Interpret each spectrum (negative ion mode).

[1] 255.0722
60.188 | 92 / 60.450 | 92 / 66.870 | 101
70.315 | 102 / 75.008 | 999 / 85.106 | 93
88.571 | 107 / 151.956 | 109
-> Tentative composition C8H15O9-. Confidence 0.83. It comes off at 119 s. Energy setting: 57.
Peaks:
  m/z 75.008 C2H3O3-

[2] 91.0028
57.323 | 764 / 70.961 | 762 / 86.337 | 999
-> Reads as inorganic or metal-containing ion. This scan alone may not settle the call. Confidence 0.78. It comes off at 119 s. Energy setting: 57.

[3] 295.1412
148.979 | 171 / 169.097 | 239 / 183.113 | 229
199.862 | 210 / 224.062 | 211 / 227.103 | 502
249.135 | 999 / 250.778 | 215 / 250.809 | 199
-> Tentative composition C13H19N4O4-. Confidence 0.52. It comes off at 119 s. Energy setting: 57.
Peaks:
  m/z 249.135 C12H17N4O2-
  m/z 227.103 C10H15N2O4-
  m/z 183.113 C9H15N2O2-
  m/z 169.097 C8H13N2O2-

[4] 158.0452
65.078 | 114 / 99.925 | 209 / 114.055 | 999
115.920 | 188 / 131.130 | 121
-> Ion C6H8NO4-, likely [M-H]- of C6H9NO4; structure open. Confidence 0.79. It comes off at 120 s. Energy setting: 57.
Peaks:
  m/z 114.055 C5H8NO2-

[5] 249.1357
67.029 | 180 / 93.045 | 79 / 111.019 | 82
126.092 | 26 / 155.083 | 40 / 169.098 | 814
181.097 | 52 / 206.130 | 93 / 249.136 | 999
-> Tentatively Cyclo(histidyl-leucyl), CC(C)CC1NC(=O)C(Cc2cnc[nH]2)NC1=O or a related isomer (C12H18N4O2, [M-H]-). Likely class: Carboxylic acids and derivatives. Confidence 0.67. It comes off at 120 s. Energy setting: 57.
Peaks:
  m/z 249.136 precursor
  m/z 206.130 C11H16N3O-
  m/z 181.097 C9H13N2O2-
  m/z 169.098 C8H13N2O2-
  m/z 155.083 C7H11N2O2-
  m/z 111.019 C4H3N2O2-
  m/z 93.045 C5H5N2-
  m/z 67.029 C3H3N2-
Candidates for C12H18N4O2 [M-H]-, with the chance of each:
  0.67 Cyclo(histidyl-leucyl), CC(C)CC1NC(=O)C(Cc2cnc[nH]2)NC1=O
  0.33 none of these

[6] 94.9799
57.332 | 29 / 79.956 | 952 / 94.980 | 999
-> Ion CH3O3S-, likely [M-H]- of CH4O3S; structure open. This scan alone may not settle the call. Confidence 0.84. It comes off at 120 s. Energy setting: 57.
Candidates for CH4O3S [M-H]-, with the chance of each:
  0.19 Methanesulfonic acid, CS(=O)(=O)O
  0.05 methanesulfinoperoxoic acid, CS(=O)OO
  0.76 none of these

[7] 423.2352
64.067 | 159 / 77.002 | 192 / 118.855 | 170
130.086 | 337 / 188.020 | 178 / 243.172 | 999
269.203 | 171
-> Tentative composition C18H35N2O9-. This ion alone may not settle the call. Confidence 0.54. It comes off at 121 s. Energy setting: 57.
Peaks:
  m/z 243.172 C17H23O-
  m/z 188.020 C6H6NO6-
  m/z 130.086 C6H12NO2-

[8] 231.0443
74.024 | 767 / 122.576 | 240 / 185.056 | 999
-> Ion C8H11N2O4S-, likely [M-H]- of C8H12N2O4S; structure open. Likely class: Carboxylic acids and derivatives. This scan alone may not settle the call. Confidence 0.91. It comes off at 122 s. Energy setting: 57.
Peaks:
  m/z 185.056 C7H9N2O4-
  m/z 74.024 C2H4NO2-

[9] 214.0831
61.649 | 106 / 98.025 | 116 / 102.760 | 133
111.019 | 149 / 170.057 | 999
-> Ion C8H12N3O4-, likely [M-H]- of C8H13N3O4; structure open. Confidence 0.99. It comes off at 122 s. Energy setting: 57.
Peaks:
  m/z 170.057 C6H8N3O3-
  m/z 111.019 C4H3N2O2-
  m/z 98.025 C4H4NO2-
Candidates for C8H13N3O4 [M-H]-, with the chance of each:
  0.08 CC(O)C1NC(=O)C(CC(N)=O)NC1=O (in silico)
  0.06 CC(O)C1NC(=O)CNC(=O)CNC1=O (in silico)
  0.86 none of these

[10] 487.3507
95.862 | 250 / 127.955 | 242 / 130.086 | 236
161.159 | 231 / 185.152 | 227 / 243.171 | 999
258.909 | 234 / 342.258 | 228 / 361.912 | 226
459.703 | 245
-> Composition C24H47N4O6-; not identified further. This ion alone may not settle the call. It comes off at 122 s. Energy setting: 57.

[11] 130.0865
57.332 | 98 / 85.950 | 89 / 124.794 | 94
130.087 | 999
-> Tentative composition C6H12NO2-. This scan alone may not settle the call. It comes off at 122 s. Energy setting: 57.

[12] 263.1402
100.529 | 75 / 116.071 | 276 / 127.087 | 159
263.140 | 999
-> Tentatively Phenylalanylvaline, CC(C)C(NC(=O)C(N)Cc1ccccc1)C(=O)O or a related isomer (C14H20N2O3, [M-H]-). Likely class: Carboxylic acids and derivatives. Confidence 0.54. It comes off at 123 s. Energy setting: 57.
Peaks:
  m/z 263.140 precursor
  m/z 127.087 C6H11N2O-
  m/z 116.071 C5H10NO2-
Candidates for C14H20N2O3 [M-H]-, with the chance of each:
  0.16 Phenylalanylvaline, CC(C)C(NC(=O)C(N)Cc1ccccc1)C(=O)O
  0.84 none of these

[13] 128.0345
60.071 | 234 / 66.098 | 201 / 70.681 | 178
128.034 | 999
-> Tentative composition C5H6NO3-. This scan alone may not settle the call. It comes off at 123 s. Energy setting: 57.

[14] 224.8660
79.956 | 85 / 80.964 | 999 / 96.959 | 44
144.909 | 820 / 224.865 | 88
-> Reads as inorganic or metal-containing ion. Confidence 0.80. It comes off at 123 s. Energy setting: 57.

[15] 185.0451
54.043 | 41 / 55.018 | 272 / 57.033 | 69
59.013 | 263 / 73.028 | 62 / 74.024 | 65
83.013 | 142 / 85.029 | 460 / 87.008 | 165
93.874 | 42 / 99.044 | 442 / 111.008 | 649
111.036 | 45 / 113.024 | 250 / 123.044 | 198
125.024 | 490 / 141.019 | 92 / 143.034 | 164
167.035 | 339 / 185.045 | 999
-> Tentative composition C8H9O5-. The call may need more than this one scan. Confidence 0.59. It comes off at 124 s. Energy setting: 57.
Peaks:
  m/z 185.045 precursor
  m/z 167.035 C8H7O4-
  m/z 143.034 C6H7O4-
  m/z 141.019 C6H5O4-
  m/z 125.024 C6H5O3-
  m/z 123.044 C7H7O2-
  m/z 113.024 C5H5O3-
  m/z 111.008 C5H3O3-
  m/z 99.044 C5H7O2-
  m/z 87.008 C3H3O3-
  m/z 85.029 C4H5O2-
  m/z 83.013 C4H3O2-
  m/z 73.028 C3H5O2-
  m/z 59.013 C2H3O2-
  m/z 57.033 C3H5O-
  m/z 55.018 C3H3O-

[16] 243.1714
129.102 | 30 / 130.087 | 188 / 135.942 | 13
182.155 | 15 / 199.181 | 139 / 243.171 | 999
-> Ion C12H23N2O3-, likely [M-H]- of C12H24N2O3; structure open. Likely class: Carboxylic acids and derivatives. Confidence 1.00. It comes off at 124 s. Energy setting: 57.
Peaks:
  m/z 243.171 precursor
  m/z 199.181 C11H23N2O-
  m/z 182.155 C11H20NO-
  m/z 130.087 C6H12NO2-
  m/z 129.102 C6H13N2O-
Candidates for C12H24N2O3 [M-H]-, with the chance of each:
  0.30 Leucylleucine, CC(C)CC(N)C(=O)NC(CC(C)C)C(=O)O
  0.13 H-Leu-Ile-OH, CCC(C)C(NC(=O)C(N)CC(C)C)C(=O)O
  0.05 H-Ile-Leu-OH, CCC(C)C(N)C(=O)NC(CC(C)C)C(=O)O
  0.04 Isoleucylisoleucine, CCC(C)C(N)C(=O)NC(C(=O)O)C(C)CC
  0.48 none of these

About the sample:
Mass spectrometer: Thermo Q Exactive HF hybrid Orbitrap
Preparation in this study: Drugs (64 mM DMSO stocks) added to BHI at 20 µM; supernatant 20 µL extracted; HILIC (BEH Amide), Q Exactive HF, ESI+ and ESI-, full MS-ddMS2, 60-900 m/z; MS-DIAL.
Medium: Brain Heart Infusion
Material: bacterial growth medium
Dose: 20 µM
Run type: medium control
Run details: sample source: bacterial growth media
Data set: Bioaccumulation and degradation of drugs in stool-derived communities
